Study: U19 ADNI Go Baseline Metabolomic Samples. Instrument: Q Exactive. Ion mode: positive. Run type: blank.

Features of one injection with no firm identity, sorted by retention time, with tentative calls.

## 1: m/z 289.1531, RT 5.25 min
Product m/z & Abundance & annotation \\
57.071 & 999 & C4H9+ \\
71.086 & 275 & C5H11+ \\
85.065 & 375 & C5H9O+ \\
85.102 & 254 & C6H13+ \\
89.060 & 664 &  \\
95.086 & 215 & C7H11+ \\
100.076 & 290 &  \\
151.096 & 291 &  \\
156.138 & 401 &  \\
193.122 & 315 &  \\
Interpretation: [M+Na]+ of C12H27O4P; best candidate, uncertain: Tributyl phosphate, CCCCOP(=O)(OCCCC)OCCCC. Another ion of the same compound would help confirm this. Estimated probability 0.56.

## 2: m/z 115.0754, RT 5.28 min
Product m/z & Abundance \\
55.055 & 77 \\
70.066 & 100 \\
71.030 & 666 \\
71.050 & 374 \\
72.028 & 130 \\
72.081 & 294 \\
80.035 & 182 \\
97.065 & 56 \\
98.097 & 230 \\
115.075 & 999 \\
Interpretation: Losses from the precursor: C2H4O2 to 55.055. Small ions: 97.065 C6H9O+, 71.050 C4H7O+.

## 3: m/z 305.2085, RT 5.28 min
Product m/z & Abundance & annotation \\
57.071 & 191 & C4H9+ \\
58.066 & 340 &  \\
69.070 & 146 & C5H9+ \\
85.065 & 324 & C5H9O+ \\
91.055 & 999 & C7H7+ \\
92.058 & 152 &  \\
212.237 & 393 &  \\
213.240 & 136 &  \\
251.046 & 250 &  \\
305.208 & 275 & precursor \\
Interpretation: Best ion formula, uncertain: C17H30NaO3+. Estimated probability 0.50.

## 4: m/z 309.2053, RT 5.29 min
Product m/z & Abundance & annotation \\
57.071 & 539 & C4H9+ \\
69.070 & 255 & C5H9+ \\
71.086 & 383 & C5H11+ \\
83.086 & 245 & C6H11+ \\
85.102 & 402 & C6H13+ \\
98.984 & 999 &  \\
109.101 & 225 & C8H13+ \\
113.096 & 228 & C7H13O+ \\
165.091 & 323 & C10H13O2+ \\
291.195 & 551 & C18H27O3+ (H2O lost) \\
Interpretation: Ion formula C18H29O4+; adduct and structure open. Estimated probability 0.99.

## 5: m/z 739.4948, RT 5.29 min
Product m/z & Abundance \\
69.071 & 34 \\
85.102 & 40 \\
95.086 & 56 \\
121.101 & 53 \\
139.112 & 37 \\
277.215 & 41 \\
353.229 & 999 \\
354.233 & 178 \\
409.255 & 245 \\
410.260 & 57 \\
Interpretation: Best ion formula, uncertain: C39H72NaO11+.

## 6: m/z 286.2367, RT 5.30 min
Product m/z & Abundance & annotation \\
57.071 & 413 & C4H9+ \\
71.086 & 279 & C5H11+ \\
81.070 & 315 & C6H9+ \\
95.086 & 205 & C7H11+ \\
123.117 & 207 &  \\
141.127 & 372 & C9H17O+ \\
175.015 & 999 &  \\
233.189 & 188 & C16H25O+ (2 H2O + NH3 lost) \\
251.200 & 880 & C16H27O2+ (H2O + NH3 lost) \\
269.211 & 428 & C16H29O3+ (NH3 lost) \\
Interpretation: Likely formula C16H28O3 ([M+NH4]+, ion C16H32NO3+). Estimated probability 0.96.

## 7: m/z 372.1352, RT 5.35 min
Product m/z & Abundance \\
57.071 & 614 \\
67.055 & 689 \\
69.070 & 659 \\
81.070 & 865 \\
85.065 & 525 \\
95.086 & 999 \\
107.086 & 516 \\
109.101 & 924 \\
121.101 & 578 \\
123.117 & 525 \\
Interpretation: Small ions: 109.101 C8H13+, 107.086 C8H11+, 95.086 C7H11+, 85.065 C5H9O+, 81.070 C6H9+. Candidate ion formulas, none certain: C20H23NO4P+ (75% of fragment height).

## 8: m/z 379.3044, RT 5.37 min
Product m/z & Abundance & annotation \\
57.071 & 586 & C4H9+ \\
71.086 & 294 & C5H11+ \\
81.070 & 291 & C6H9+ \\
85.102 & 303 & C6H13+ \\
89.060 & 999 & C4H9O2+ \\
95.086 & 277 & C7H11+ \\
109.101 & 320 & C8H13+ \\
119.086 & 496 & C9H11+ \\
133.086 & 398 & C6H13O3+ \\
310.167 & 640 &  \\
Interpretation: Best ion formula, uncertain: C20H43O6+. Another ion of the same compound would help confirm this. Estimated probability 0.65.

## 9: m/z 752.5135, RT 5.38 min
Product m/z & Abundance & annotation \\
57.071 & 471 & C4H9+ from *C(C)(C)C \\
87.044 & 267 & C4H7O2+ \\
89.060 & 999 & C4H9O2+ from *CCOCCO \\
121.065 & 178 & C8H9O+ \\
133.086 & 602 & C6H13O3+ from *CCOCCOCCO \\
147.080 & 102 & C10H11O+ \\
165.091 & 112 & C10H13O2+ \\
177.112 & 133 & C8H17O4+ from *CCOCCOCCOCCO \\
233.190 & 146 & C16H25O+ from *CCOc1ccc(C(C)(C)CC(C)(C)C)cc1 \\
277.216 & 190 & C18H29O2+ from *CCOCCOc1ccc(C(C)(C)CC(C)(C)C)cc1 \\
Interpretation: [M+NH4]+ of C38H70O13, probably CC(C)(C)CC(C)(C)c1ccc(OCCOCCOCCOCCOCCOCCOCCOCCOCCOCCOCCOCCO)cc1. Class: Benzene and substituted derivatives. Estimated probability 0.75.
Ranked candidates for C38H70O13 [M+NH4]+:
CC(C)(C)CC(C)(C)c1ccc(OCCOCCOCCOCCOCCOCCOCCOCCOCCOCCOCCOCCO)cc1 0.75
CCCCCCCCc1ccc(OCCOCCOCCOCCOCCOCCOCCOCCOCCOCCOCCOCCO)cc1 0.04
none of these 0.21

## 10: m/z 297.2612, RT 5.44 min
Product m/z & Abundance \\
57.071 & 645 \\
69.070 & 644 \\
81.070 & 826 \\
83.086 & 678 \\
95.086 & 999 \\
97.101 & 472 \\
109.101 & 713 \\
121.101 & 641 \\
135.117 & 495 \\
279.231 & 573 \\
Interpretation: A weak lead: FA 18:3, C18H30O2, [M+NH4]+. What was isolated is the M+1 isotope of that ion. Estimated probability 0.50.

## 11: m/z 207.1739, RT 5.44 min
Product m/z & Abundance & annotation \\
69.070 & 93 & C5H9+ \\
83.086 & 72 & C6H11+ \\
84.960 & 273 &  \\
95.086 & 116 & C7H11+ \\
109.101 & 138 & C8H13+ (C6H10O lost) \\
123.080 & 105 & C8H11O+ (C6H12 lost) \\
137.096 & 191 & C9H13O+ (C5H10 lost) \\
143.997 & 97 &  \\
189.163 & 99 & C14H21+ (H2O lost) \\
207.174 & 999 & precursor \\
Interpretation: Ion formula C14H23O+; adduct and structure open. Estimated probability 0.94.

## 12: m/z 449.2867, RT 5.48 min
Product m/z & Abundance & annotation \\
69.070 & 106 & C5H9+ \\
81.070 & 108 & C6H9+ \\
87.044 & 147 & C4H7O2+ \\
95.086 & 121 & C7H11+ \\
109.101 & 176 & C8H13+ \\
123.080 & 116 & C8H11O+ \\
127.112 & 187 & C8H15O+ \\
149.023 & 140 & C8H5O3+ \\
315.191 & 126 &  \\
449.287 & 999 & precursor \\
Interpretation: [M+Na]+ of C24H42O6, probably CC(C)(C)CC(C)(C)c1ccc(OCCOCCOCCOCCOCCO)cc1. Class: Benzene and substituted derivatives. Another ion of the same compound would help confirm this. Estimated probability 0.71.

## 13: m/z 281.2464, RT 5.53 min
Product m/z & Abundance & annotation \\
57.071 & 643 & C4H9+ \\
69.070 & 579 & C5H9+ \\
71.086 & 493 & C5H11+ \\
81.070 & 568 & C6H9+ \\
83.086 & 538 & C6H11+ \\
95.086 & 825 & C7H11+ \\
97.101 & 326 & C7H13+ \\
98.984 & 999 &  \\
109.101 & 522 & C8H13+ \\
265.216 & 315 & C17H29O2+ (CH4 lost) \\
Interpretation: Ion formula C18H33O2+; adduct and structure open. Estimated probability 1.00.
Ranked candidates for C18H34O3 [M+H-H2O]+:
10-Oxooctadecanoic acid, CCCCCCCCC(=O)CCCCCCCCC(=O)O 0.30
FA 18:1+1O, CCCCCCCCC1OC1CCCCCCCC(=O)O 0.03
none of these 0.67

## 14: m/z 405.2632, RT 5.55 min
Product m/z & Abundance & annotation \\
57.034 & 171 & C3H5O+ \\
57.071 & 107 & C4H9+ \\
67.055 & 65 & C5H7+ \\
71.050 & 33 &  \\
71.086 & 139 & C5H11+ \\
109.101 & 202 & C8H13+ \\
127.112 & 310 & C8H15O+ \\
149.023 & 999 & C8H5O3+ \\
150.026 & 95 &  \\
167.034 & 95 & C8H7O4+ \\
Interpretation: Likely formula C24H36O5 ([M+H]+, ion C24H37O5+). Class: Benzene and substituted derivatives. Estimated probability 0.71.

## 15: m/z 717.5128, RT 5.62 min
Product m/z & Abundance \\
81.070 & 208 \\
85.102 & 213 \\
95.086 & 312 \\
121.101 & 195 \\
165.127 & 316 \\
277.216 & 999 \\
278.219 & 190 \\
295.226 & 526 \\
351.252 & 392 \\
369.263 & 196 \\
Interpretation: Small ions: 165.127 C11H17O+, 95.086 C7H11+, 85.102 C6H13+, 81.070 C6H9+.

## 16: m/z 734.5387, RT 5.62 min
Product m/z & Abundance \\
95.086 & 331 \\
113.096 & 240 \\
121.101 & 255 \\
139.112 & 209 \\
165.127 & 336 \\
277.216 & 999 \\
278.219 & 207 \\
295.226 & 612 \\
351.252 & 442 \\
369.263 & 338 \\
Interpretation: Small ions: 165.127 C11H17O+, 139.112 C9H15O+, 113.096 C7H13O+, 95.086 C7H11+.

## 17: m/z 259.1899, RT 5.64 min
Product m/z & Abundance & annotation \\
57.071 & 463 & C4H9+ \\
59.050 & 589 & C3H7O+ \\
71.086 & 346 & C5H11+ \\
85.102 & 280 & C6H13+ \\
101.060 & 674 & C5H9O2+ \\
103.076 & 336 & C5H11O2+ \\
111.044 & 999 & C6H7O2+ \\
129.055 & 999 & C6H9O3+ \\
147.065 & 284 & C6H11O4+ \\
185.117 & 288 & C10H17O3+ (C4H10O lost) \\
Interpretation: Likely Mono(2-ethylhexyl) adipate, CCCCC(CC)COC(=O)CCCCC(=O)O or a close isomer (C14H26O4, [M+H]+). Class: Fatty Acyls. Estimated probability 0.78.
Ranked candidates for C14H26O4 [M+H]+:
Mono(2-ethylhexyl) adipate, CCCCC(CC)COC(=O)CCCCC(=O)O 0.38
Diisobutyl adipate, CC(C)COC(=O)CCCCC(=O)OCC(C)C 0.04
none of these 0.58

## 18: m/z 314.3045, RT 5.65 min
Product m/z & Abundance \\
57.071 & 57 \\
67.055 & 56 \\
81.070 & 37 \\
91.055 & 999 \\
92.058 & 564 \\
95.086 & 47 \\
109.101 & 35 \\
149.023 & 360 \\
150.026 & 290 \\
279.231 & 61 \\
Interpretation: Best ion formula, uncertain: C19H40NO2+. Some main peaks are unassigned, so the spectrum may be mixed.

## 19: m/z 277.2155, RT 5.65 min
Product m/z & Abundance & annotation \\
57.071 & 887 & C4H9+ \\
59.050 & 999 & C3H7O+ \\
71.086 & 587 & C5H11+ \\
81.070 & 164 & C6H9+ \\
85.102 & 546 & C6H13+ \\
95.086 & 183 & C7H11+ \\
103.076 & 942 & C5H11O2+ \\
121.086 & 202 &  \\
149.023 & 902 &  \\
277.215 & 226 & precursor \\
Interpretation: Likely formula C18H28O2 ([M+H]+, ion C18H29O2+). Estimated probability 0.72.

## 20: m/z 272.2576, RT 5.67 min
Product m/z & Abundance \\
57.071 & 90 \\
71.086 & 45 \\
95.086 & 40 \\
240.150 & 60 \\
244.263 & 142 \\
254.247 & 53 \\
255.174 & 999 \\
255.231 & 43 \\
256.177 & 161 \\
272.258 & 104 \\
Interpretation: Ion formula C16H34NO2+; adduct and structure open. Some main peaks are unassigned, so the spectrum may be mixed.

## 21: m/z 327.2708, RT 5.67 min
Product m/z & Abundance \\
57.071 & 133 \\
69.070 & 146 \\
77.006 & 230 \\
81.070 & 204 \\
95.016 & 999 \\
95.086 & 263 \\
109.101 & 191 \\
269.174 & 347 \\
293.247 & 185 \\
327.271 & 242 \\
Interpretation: Small ions: 109.101 C8H13+, 95.086 C7H11+, 81.070 C6H9+.

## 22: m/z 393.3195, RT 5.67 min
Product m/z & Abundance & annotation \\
57.071 & 590 & C4H9+ \\
71.086 & 463 & C5H11+ \\
83.086 & 119 & C6H11+ \\
85.065 & 95 & C5H9O+ \\
85.102 & 252 & C6H13+ \\
89.060 & 999 &  \\
133.086 & 468 &  \\
149.023 & 740 &  \\
150.026 & 123 &  \\
227.200 & 122 &  \\
Interpretation: Likely formula C21H44O6 ([M+H]+, ion C21H45O6+). Class: Organooxygen compounds. Estimated probability 0.86.
Ranked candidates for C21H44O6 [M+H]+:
2-[2-[2-[2-(2-undecoxyethoxy)ethoxy]ethoxy]ethoxy]ethanol, CCCCCCCCCCCOCCOCCOCCOCCOCCO 0.44
CCCCCCCC(C)CCOCCOCCOCCOCCOCCO 0.06
CCCCCCC(C)CCCOCCOCCOCCOCCOCCO 0.06
CCCCCC(C)CCCCOCCOCCOCCOCCOCCO 0.03
CCCCC(C)CCCCCOCCOCCOCCOCCOCCO 0.03
none of these 0.38

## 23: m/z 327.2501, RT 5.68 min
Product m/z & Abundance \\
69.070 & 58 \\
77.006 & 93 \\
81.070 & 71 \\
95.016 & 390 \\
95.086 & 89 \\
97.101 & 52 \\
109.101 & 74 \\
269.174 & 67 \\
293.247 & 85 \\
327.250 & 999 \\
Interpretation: Ion formula C17H36NaO4+; adduct and structure open. Another ion of the same compound would help confirm this.

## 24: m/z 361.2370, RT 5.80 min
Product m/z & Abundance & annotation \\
55.055 & 300 & C4H7+ \\
57.071 & 865 & C4H9+ \\
69.070 & 310 & C5H9+ \\
95.016 & 346 &  \\
95.086 & 138 & C7H11+ \\
97.101 & 823 & C7H13+ \\
99.081 & 221 & C6H11O+ \\
149.023 & 999 & C8H5O3+ \\
163.075 & 137 & C10H11O2+ \\
327.270 & 327 &  \\
Interpretation: Likely formula C22H32O4 ([M+H]+, ion C22H33O4+). Estimated probability 0.81.

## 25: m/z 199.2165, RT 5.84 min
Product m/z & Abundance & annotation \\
81.070 & 221 & C6H9+ \\
85.065 & 120 &  \\
95.086 & 189 & C7H11+ \\
128.143 & 373 & C8H18N+ (C4H9N lost) \\
131.974 & 188 &  \\
141.138 & 711 & C8H17N2+ (C4H10 lost) \\
147.117 & 130 &  \\
170.177 & 999 &  \\
171.181 & 119 &  \\
199.217 & 106 & precursor \\
Interpretation: Best ion formula, uncertain: C12H27N2+. This scan alone may not settle the call. Estimated probability 0.78.

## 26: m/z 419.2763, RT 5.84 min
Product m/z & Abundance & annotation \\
57.071 & 320 & C4H9+ \\
69.070 & 145 & C5H9+ \\
71.050 & 177 & C4H7O+ \\
71.086 & 266 & C5H11+ \\
95.086 & 138 & C7H11+ \\
111.081 & 125 & C7H11O+ \\
129.091 & 182 & C7H13O2+ \\
141.091 & 208 & C8H13O2+ \\
149.023 & 582 & C8H5O3+ \\
419.276 & 999 & precursor \\
Interpretation: Likely formula C23H40O5 ([M+Na]+, ion C23H40NaO5+). Another ion of the same compound would help confirm this. Estimated probability 0.74.

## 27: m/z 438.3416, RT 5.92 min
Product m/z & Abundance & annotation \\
57.071 & 647 & C4H9+ \\
71.050 & 246 & C4H7O+ \\
71.086 & 757 & C5H11+ \\
85.102 & 379 & C6H13+ \\
89.060 & 698 & C4H9O2+ \\
107.086 & 201 & C8H11+ \\
125.096 & 780 & C8H13O+ \\
129.091 & 314 & C7H13O2+ \\
133.086 & 472 & C6H13O3+ \\
149.023 & 999 &  \\
Interpretation: Best ion formula, uncertain: C22H48NO7+. Estimated probability 0.65.
Ranked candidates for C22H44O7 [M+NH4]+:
3,6,9,12,15-Pentaoxaheptacosanoicacid, CCCCCCCCCCCCOCCOCCOCCOCCOCC(=O)O 0.17
CCCCCCCCCCCCOC(=O)COCCOCCOCCOCCO (in silico) 0.07
none of these 0.76

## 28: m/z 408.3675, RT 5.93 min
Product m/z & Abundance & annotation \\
57.071 & 345 & C4H9+ \\
71.086 & 373 & C5H11+ \\
85.102 & 121 & C6H13+ \\
87.044 & 143 & C4H7O2+ \\
89.060 & 370 &  \\
113.060 & 190 & C6H9O2+ \\
133.086 & 217 &  \\
149.023 & 999 &  \\
150.026 & 140 &  \\
195.122 & 478 & C8H19O5+ \\
Interpretation: Likely formula C22H46O5 ([M+NH4]+, ion C22H50NO5+). Estimated probability 0.72.
Ranked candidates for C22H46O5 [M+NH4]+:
2-[2-[2-(2-tetradecoxyethoxy)ethoxy]ethoxy]ethanol, CCCCCCCCCCCCCCOCCOCCOCCOCCO 0.13
2-[2-[2-(2-tetradecan-6-yloxyethoxy)ethoxy]ethoxy]ethanol, CCCCCCCCC(CCCCC)OCCOCCOCCOCCO 0.03
none of these 0.84

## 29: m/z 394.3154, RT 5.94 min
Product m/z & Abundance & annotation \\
57.071 & 999 & C4H9+ \\
71.086 & 769 & C5H11+ \\
85.102 & 488 & C6H13+ \\
87.044 & 208 & C4H7O2+ \\
89.060 & 859 & C4H9O2+ \\
113.096 & 292 & C7H13O+ \\
133.086 & 440 & C6H13O3+ \\
149.023 & 723 &  \\
195.122 & 502 & C8H19O5+ \\
377.325 & 285 &  \\
Interpretation: Likely formula C20H40O6 ([M+NH4]+, ion C20H44NO6+). This scan alone may not settle the call. Estimated probability 0.91.
Ranked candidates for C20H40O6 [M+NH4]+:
CCCCCCCCCCCCOC(=O)COCCOCCOCCO (in silico) 0.09
2-[2-[2-(2-dodecoxyethoxy)ethoxy]ethoxy]acetic acid, CCCCCCCCCCCCOCCOCCOCCOCC(=O)O 0.04
none of these 0.87

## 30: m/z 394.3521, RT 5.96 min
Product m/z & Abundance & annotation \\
57.071 & 999 & C4H9+ \\
71.086 & 711 & C5H11+ \\
85.102 & 425 & C6H13+ \\
89.060 & 889 &  \\
97.101 & 128 & C7H13+ \\
113.096 & 457 & C7H13O+ \\
133.086 & 397 &  \\
149.023 & 923 &  \\
195.122 & 555 & C8H19O5+ \\
377.325 & 254 &  \\
Interpretation: [M+NH4]+ of C21H44O5; a weak lead is 2-[2-[2-(2-tridecoxyethoxy)ethoxy]ethoxy]ethanol, CCCCCCCCCCCCCOCCOCCOCCOCCO or something close to it. Class: Organooxygen compounds. Estimated probability 0.51.
Ranked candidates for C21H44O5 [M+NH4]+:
2-[2-[2-(2-tridecoxyethoxy)ethoxy]ethoxy]ethanol, CCCCCCCCCCCCCOCCOCCOCCOCCO 0.23
2-[2-[2-[2-(11-methyldodecoxy)ethoxy]ethoxy]ethoxy]ethanol, CC(C)CCCCCCCCCCOCCOCCOCCOCCO 0.06
none of these 0.71

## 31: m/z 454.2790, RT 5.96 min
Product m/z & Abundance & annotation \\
57.071 & 194 & C4H9+ \\
71.086 & 239 & C5H11+ \\
85.065 & 70 & C5H9O+ \\
87.044 & 104 & C4H7O2+ \\
95.049 & 59 & C6H7O+ \\
111.081 & 51 & C7H11O+ \\
113.060 & 129 & C6H9O2+ \\
141.091 & 97 & C8H13O2+ \\
149.023 & 999 & C8H5O3+ \\
150.026 & 87 &  \\
Interpretation: Best ion formula, uncertain: C24H40NO7+. Another ion of the same compound would help confirm this. Estimated probability 0.63.

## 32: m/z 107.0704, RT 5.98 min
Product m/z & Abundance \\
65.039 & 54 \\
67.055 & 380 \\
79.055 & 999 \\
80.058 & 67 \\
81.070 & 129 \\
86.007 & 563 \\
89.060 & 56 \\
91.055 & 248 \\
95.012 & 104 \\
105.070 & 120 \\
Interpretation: Likely formula C4H10O3 ([M+H]+, ion C4H11O3+). Some main peaks are unassigned, so the spectrum may be mixed.

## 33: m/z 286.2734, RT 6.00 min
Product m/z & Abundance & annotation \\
57.071 & 141 & C4H9+ \\
62.061 & 131 & C2H8NO+ \\
71.086 & 105 & C5H11+ \\
72.045 & 138 & C3H6NO+ \\
240.268 & 81 & C16H34N+ (CH2O2 lost) \\
258.279 & 789 & C16H36NO+ (CO lost) \\
259.282 & 156 &  \\
268.263 & 343 & C17H34NO+ (H2O lost) \\
269.247 & 153 & C17H33O2+ (NH3 lost) \\
286.273 & 999 & precursor \\
Interpretation: Likely formula C17H35NO2 ([M+H]+, ion C17H36NO2+). Estimated probability 0.88.

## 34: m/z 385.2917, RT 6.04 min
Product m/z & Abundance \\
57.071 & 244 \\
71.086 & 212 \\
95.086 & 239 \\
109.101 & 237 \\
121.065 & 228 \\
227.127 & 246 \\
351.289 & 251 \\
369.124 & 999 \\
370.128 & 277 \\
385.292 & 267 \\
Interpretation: Best ion formula, uncertain: C20H42NaO5+. Another ion of the same compound would help confirm this.
